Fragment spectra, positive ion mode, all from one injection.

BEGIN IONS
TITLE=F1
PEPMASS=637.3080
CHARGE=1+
581.246 100 C29H43O8P2+ loss of C4H8
525.182 37 C25H35O8P2+ loss of C8H16
393.088 16
637.308 13 precursor
337.026 7 C18H10O5P+
469.120 4 C21H27O8P2+ loss of C12H24
END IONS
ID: Tentative composition C33H51O8P2+. This ion alone may not settle the call. (p = 0.67). Observed at 8.2 min.

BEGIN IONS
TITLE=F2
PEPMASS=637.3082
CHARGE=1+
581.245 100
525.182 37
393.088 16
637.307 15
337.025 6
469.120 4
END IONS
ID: Formula candidates: C29H49O15+ 0.88. If C29H49O15+: main product ions: 581.245 C25H41O15+, 525.182 C21H33O15+, 393.088 C11H21O15+, 337.025 C7H13O15+. Losses from the precursor: C4H8 to 581.245. Observed at 8.4 min.

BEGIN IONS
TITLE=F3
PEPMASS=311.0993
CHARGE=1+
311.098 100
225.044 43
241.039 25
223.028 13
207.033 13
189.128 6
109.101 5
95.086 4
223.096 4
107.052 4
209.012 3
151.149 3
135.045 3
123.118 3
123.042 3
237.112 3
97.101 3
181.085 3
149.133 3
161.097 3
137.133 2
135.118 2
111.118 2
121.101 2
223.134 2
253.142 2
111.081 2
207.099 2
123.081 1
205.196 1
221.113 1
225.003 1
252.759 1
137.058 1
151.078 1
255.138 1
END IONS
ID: Reads as siloxane background ion. (p = 0.95). Observed at 8.4 min.

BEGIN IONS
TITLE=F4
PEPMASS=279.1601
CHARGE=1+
149.024 100 C8H5O3+ loss of C8H18O
279.156 26 precursor
109.101 8 C8H13+ loss of C8H10O4
137.097 7 C9H13O+ loss of C7H10O3
95.086 7 C7H11+ loss of C9H12O4
191.105 6
123.081 6 C8H11O+ loss of C8H12O3
123.118 5
261.186 5
163.113 4
233.119 4
107.086 4
233.157 4
261.223 4
111.044 4
121.101 3
221.118 3
219.106 3
159.117 3
151.110 3
175.147 3
237.162 2
235.139 2
261.108 2
247.301 2
215.762 2
253.239 2
178.081 2
END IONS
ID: Ion C16H23O4+, likely [M+H]+ of C16H22O4; structure open. (p = 0.93). Observed at 8.5 min.
Possible structures for C16H22O4 [M+H]+ (probability): Dibutyl phthalate, CCCCOC(=O)c1ccccc1C(=O)OCCCC 30%; Diisobutyl phthalate, CC(C)COC(=O)c1ccccc1C(=O)OCC(C)C 7%; MEHP, CCCCC(CC)COC(=O)c1ccccc1C(=O)O 5%; none of these 58%

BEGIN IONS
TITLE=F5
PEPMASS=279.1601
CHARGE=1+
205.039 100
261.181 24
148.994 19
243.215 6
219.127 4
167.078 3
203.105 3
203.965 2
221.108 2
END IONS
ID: Composition C16H23O4+; not identified further. This scan alone may not settle the call. Some main peaks are unassigned, so the spectrum may be mixed. Observed at 8.5 min.

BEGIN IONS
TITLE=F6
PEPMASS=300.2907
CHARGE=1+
300.291 100 precursor
283.265 90 C18H35O2+ loss of NH3
282.281 24 C18H36NO+ loss of H2O
95.086 12 C7H11+
239.238 10 C16H31O+ loss of C2H7NO
109.102 8 C8H13+ loss of C10H25NO2
123.117 5 C9H15+ loss of C9H23NO2
97.101 3
137.133 3
END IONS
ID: Likely Palmitoylethanolamide, CCCCCCCCCCCCCCCC(=O)NCCO or a close isomer (C18H37NO2, [M+H]+). (p = 0.75). Observed at 8.8 min.
Possible structures for C18H37NO2 [M+H]+ (probability): Palmitoylethanolamide, CCCCCCCCCCCCCCCC(=O)NCCO 75%; 2-aminoethyl hexadecanoate, CCCCCCCCCCCCCCCC(=O)OCCN 4%; none of these 21%

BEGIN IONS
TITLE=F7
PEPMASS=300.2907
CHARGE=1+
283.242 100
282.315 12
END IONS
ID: Composition C18H38NO2+; not identified further. This scan alone may not settle the call. Some main peaks are unassigned, so the spectrum may be mixed. Observed at 8.9 min.

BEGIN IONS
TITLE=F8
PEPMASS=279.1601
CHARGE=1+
149.024 100 C8H5O3+ loss of C8H18O
279.158 30 precursor
261.223 6
95.086 6 C7H11+ loss of C9H12O4
261.149 6 C16H21O3+ loss of H2O
123.080 5 C8H11O+ loss of C8H12O3
109.102 5 C8H13+ loss of C8H10O4
137.097 4
123.118 4
135.081 3
261.185 3
233.118 3
137.133 3
219.104 3
191.106 3
121.100 3
135.117 2
125.096 2
151.076 2
235.123 2
153.090 2
204.834 2
96.986 2
END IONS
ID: Ion C16H23O4+, likely [M+H]+ of C16H22O4; structure open. (p = 0.95). Observed at 8.9 min.
Possible structures for C16H22O4 [M+H]+ (probability): Dibutyl phthalate, CCCCOC(=O)c1ccccc1C(=O)OCCCC 30%; Diisobutyl phthalate, CC(C)COC(=O)c1ccccc1C(=O)OCC(C)C 7%; MEHP, CCCCC(CC)COC(=O)c1ccccc1C(=O)O 5%; none of these 58%

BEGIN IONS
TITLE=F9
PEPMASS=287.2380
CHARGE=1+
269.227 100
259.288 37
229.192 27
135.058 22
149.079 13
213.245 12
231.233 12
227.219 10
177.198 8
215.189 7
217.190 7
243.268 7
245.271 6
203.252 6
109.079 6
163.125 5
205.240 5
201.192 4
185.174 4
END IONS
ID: Composition C20H31O+; not identified further. Observed at 9.0 min.

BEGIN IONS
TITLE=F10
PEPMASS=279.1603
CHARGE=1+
149.024 100 C8H5O3+ loss of C8H18O
279.157 28 precursor
109.102 5 C8H13+ loss of C8H10O4
137.133 4 C10H17+ loss of C6H6O4
123.081 4 C8H11O+ loss of C8H12O3
233.152 4
261.224 4
111.044 4
137.097 4
191.106 3
151.112 3
123.117 3
135.118 3
159.118 3
139.112 3
233.116 2
179.964 2
261.179 2
215.104 2
127.951 2
173.134 2
159.093 2
191.069 2
END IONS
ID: Ion C16H23O4+, likely [M+H]+ of C16H22O4; structure open. (p = 0.95). Observed at 9.1 min.
Possible structures for C16H22O4 [M+H]+ (probability): Dibutyl phthalate, CCCCOC(=O)c1ccccc1C(=O)OCCCC 30%; Diisobutyl phthalate, CC(C)COC(=O)c1ccccc1C(=O)OCC(C)C 7%; MEHP, CCCCC(CC)COC(=O)c1ccccc1C(=O)O 5%; none of these 58%

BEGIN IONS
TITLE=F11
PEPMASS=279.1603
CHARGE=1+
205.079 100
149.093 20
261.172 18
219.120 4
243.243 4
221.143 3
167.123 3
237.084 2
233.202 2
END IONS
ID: Composition C16H23O4+; not identified further. This scan alone may not settle the call. Some main peaks are unassigned, so the spectrum may be mixed. Observed at 9.1 min.

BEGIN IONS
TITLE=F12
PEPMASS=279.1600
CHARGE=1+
149.024 100 C8H5O3+ loss of C8H18O
279.157 37 precursor
123.081 6 C8H11O+ loss of C8H12O3
221.117 6 C13H17O3+ loss of C3H6O
109.102 6 C8H13+ loss of C8H10O4
137.096 5 C9H13O+ loss of C7H10O3
121.101 4 C9H13+ loss of C7H10O4
261.149 4 C16H21O3+ loss of H2O
139.113 4
95.086 4
123.118 4
261.225 4
261.186 3
135.117 3
243.143 3
191.145 3
191.106 3
149.132 3
233.115 2
137.133 2
169.178 2
158.138 2
END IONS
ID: Ion C16H23O4+, likely [M+H]+ of C16H22O4; structure open. Class: Benzene and substituted derivatives. (p = 0.95). Observed at 9.4 min.
Possible structures for C16H22O4 [M+H]+ (probability): Dibutyl phthalate, CCCCOC(=O)c1ccccc1C(=O)OCCCC 30%; Diisobutyl phthalate, CC(C)COC(=O)c1ccccc1C(=O)OCC(C)C 7%; MEHP, CCCCC(CC)COC(=O)c1ccccc1C(=O)O 5%; none of these 58%

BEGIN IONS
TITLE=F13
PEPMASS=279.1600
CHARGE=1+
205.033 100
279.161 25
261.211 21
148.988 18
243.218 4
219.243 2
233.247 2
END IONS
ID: Composition C16H23O4+; not identified further. This scan alone may not settle the call. Some main peaks are unassigned, so the spectrum may be mixed. Observed at 9.4 min.

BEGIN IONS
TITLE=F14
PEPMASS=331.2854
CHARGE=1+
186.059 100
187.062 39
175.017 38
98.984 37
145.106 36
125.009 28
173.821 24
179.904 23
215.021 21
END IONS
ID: Tentative composition C19H39O4+. This scan alone may not settle the call. Observed at 9.6 min.

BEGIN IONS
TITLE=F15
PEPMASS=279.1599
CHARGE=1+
149.024 100 C8H5O3+ loss of C8H18O
279.156 30 precursor
137.097 7 C9H13O+ loss of C7H10O3
223.171 6
261.149 6 C16H21O3+ loss of H2O
109.101 5 C8H13+ loss of C8H10O4
123.081 4 C8H11O+ loss of C8H12O3
121.102 3
243.137 3
123.118 3
151.079 3
149.096 3
151.148 3
219.189 3
107.085 2
125.059 2
191.103 2
130.031 2
135.115 2
129.013 2
END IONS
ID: Ion C16H23O4+, likely [M+H]+ of C16H22O4; structure open. (p = 0.95). Observed at 9.6 min.
Possible structures for C16H22O4 [M+H]+ (probability): Dibutyl phthalate, CCCCOC(=O)c1ccccc1C(=O)OCCCC 30%; Diisobutyl phthalate, CC(C)COC(=O)c1ccccc1C(=O)OCC(C)C 7%; MEHP, CCCCC(CC)COC(=O)c1ccccc1C(=O)O 5%; none of these 58%

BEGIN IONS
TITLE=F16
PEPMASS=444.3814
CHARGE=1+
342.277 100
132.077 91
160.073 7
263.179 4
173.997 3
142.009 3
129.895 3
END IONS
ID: Formula candidates: C24H50N3O4+ 0.55. If right, neutral C24H49N3O4, [M+H]+. If C24H50N3O4+: fragments: 160.073 C5H10N3O3+, 132.077 C4H10N3O2+. Observed at 9.6 min.

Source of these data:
Sample origin: Homo sapiens
Mass spectrometer: LTQ Velos ETD
Run details: material: cerebrospinal fluid; method: lipidomics LC-MS/MS positive mode; clinical group: reference population (no known metabolic disease)
Dataset: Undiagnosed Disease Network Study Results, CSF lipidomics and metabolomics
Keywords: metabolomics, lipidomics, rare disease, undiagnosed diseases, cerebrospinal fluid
